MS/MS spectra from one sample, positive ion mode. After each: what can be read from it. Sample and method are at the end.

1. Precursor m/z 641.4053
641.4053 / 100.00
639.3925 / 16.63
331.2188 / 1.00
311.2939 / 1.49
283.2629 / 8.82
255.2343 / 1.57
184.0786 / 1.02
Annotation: Best ion formula, uncertain: C36H58NaO8+. A better scan would help confirm this. RT 8.4 min.

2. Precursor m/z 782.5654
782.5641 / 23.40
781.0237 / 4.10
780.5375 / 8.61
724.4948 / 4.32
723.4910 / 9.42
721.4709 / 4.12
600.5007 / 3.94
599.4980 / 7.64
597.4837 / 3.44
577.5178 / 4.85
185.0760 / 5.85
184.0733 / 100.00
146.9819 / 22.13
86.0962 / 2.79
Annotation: Best ion formula, uncertain: C44H81NO8P+. Likely class: Glycerophospholipids. Confidence 0.70. RT 8.4 min.
Peak formulas, by exact mass: 782.5641: precursor | 184.0733: C5H15NO4P+

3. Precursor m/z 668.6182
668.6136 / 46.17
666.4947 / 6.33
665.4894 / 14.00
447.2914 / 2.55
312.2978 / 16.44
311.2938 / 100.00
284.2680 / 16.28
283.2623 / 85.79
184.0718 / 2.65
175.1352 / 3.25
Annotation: Ion formula C41H82NO5+; adduct and structure open. A better scan would help confirm this. RT 8.8 min.

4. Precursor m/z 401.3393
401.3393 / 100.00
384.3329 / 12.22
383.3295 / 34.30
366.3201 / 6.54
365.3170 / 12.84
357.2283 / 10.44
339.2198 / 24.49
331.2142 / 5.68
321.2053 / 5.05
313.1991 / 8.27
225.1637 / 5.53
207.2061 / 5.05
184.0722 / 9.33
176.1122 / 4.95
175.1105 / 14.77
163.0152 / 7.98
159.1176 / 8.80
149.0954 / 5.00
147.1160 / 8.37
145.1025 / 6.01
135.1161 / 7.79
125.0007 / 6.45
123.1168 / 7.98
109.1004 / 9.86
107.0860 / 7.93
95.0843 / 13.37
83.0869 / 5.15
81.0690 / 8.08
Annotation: Neutral losses: H2O to 383.3295. Low-mass fragments fit 159.1176 C12H15+, 123.1168 C9H15+, 107.0860 C8H11+. RT 8.9 min.

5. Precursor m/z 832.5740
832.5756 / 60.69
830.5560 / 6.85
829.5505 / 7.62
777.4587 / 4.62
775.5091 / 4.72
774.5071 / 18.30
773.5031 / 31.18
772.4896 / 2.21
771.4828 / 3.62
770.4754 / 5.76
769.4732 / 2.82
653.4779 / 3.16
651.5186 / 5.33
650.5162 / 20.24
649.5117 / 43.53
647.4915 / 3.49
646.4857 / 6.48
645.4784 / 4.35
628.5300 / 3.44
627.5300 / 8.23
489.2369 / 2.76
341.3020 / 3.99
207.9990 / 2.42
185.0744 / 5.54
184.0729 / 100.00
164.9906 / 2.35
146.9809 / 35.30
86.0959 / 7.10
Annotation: Best ion formula, uncertain: C46H82NNaO8P+. What was isolated is the M+2 isotope of that ion. Confidence 0.73. RT 8.9 min.

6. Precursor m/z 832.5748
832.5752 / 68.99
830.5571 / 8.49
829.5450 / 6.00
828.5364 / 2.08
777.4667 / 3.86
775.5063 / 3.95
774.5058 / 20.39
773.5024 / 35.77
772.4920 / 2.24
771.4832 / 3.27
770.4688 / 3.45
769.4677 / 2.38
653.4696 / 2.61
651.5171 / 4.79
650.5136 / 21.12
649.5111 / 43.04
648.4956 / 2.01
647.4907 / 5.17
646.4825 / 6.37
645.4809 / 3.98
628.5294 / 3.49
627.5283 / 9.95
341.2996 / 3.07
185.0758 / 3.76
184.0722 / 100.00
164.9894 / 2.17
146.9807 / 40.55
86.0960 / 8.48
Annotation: Best ion formula, uncertain: C46H82NNaO8P+. What was isolated is the M+2 isotope of that ion. RT 8.9 min.

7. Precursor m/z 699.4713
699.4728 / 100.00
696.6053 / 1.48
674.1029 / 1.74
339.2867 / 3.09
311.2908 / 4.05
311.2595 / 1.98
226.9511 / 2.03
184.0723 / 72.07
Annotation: Best ion formula, uncertain: C37H68N2O8P+. A better scan would help confirm this. RT 8.9 min.

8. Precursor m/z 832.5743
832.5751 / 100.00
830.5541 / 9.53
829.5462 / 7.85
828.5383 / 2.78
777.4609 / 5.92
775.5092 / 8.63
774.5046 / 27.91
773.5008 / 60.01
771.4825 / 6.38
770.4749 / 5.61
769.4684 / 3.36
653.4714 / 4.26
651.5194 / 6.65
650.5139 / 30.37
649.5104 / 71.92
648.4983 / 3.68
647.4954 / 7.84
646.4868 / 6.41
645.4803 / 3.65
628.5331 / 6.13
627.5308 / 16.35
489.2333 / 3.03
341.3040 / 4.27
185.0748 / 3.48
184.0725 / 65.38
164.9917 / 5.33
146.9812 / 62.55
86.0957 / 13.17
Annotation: Best ion formula, uncertain: C46H82NNaO8P+. What was isolated is the M+2 isotope of that ion. Confidence 0.77. RT 8.9 min.

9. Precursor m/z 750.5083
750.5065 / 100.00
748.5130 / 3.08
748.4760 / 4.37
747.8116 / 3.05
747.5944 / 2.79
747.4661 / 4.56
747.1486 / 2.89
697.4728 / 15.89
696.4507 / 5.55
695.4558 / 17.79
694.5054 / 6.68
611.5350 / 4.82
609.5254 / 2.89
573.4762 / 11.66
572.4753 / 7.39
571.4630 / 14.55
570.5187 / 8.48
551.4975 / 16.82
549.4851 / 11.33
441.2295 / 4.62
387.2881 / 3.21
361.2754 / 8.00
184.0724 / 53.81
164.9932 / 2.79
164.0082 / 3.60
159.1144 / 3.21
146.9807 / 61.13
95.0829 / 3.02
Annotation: Best ion formula, uncertain: C42H73NO8P+. RT 9.1 min.

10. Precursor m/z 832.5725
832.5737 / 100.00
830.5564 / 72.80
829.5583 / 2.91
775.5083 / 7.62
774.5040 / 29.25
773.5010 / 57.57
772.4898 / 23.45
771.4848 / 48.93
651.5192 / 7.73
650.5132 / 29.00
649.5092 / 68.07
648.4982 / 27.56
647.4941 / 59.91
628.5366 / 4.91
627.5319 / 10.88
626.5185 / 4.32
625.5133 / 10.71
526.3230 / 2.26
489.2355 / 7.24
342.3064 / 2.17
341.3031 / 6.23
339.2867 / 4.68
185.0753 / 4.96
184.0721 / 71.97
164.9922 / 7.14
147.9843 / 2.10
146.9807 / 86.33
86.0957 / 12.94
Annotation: Best ion formula, uncertain: C46H82NNaO8P+. What was isolated is the M+2 isotope of that ion. Confidence 0.53. RT 9.2 min.

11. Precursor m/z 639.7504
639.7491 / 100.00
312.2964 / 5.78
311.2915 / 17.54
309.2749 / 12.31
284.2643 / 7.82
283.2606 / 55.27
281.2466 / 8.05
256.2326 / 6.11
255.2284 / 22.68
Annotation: Likely inorganic or metal-containing ion. A better scan would help confirm this. Confidence 0.78. RT 9.4 min.

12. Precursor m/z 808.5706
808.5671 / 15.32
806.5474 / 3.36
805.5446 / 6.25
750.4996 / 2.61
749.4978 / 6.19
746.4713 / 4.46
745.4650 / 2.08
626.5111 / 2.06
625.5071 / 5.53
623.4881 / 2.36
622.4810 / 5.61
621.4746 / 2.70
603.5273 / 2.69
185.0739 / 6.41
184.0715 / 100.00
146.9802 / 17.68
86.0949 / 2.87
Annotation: Best ion formula, uncertain: C42H83NO11P+. This spectrum alone may not be enough to confirm it. RT 9.5 min.

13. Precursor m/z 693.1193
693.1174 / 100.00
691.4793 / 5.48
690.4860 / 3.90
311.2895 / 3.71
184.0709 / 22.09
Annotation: Likely inorganic or metal-containing ion. A better scan would help confirm this. Confidence 0.78. RT 9.8 min.

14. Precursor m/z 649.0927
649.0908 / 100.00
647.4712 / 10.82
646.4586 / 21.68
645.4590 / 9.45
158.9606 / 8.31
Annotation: Likely inorganic or metal-containing ion. A better scan would help confirm this. Confidence 0.78. RT 9.9 min.

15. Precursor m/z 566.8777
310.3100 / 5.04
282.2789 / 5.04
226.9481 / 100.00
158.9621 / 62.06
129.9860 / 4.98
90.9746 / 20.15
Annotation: Likely inorganic or metal-containing ion. Confidence 0.80. RT 10.3 min.

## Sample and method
Organism: Mus musculus
Instrument: impact
Preparation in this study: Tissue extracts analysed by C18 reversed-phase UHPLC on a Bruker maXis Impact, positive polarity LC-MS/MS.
Sample metadata: material: uterus; method: C18 RP-UHPLC positive maXis Impact; treatment: Trichomonas colonization
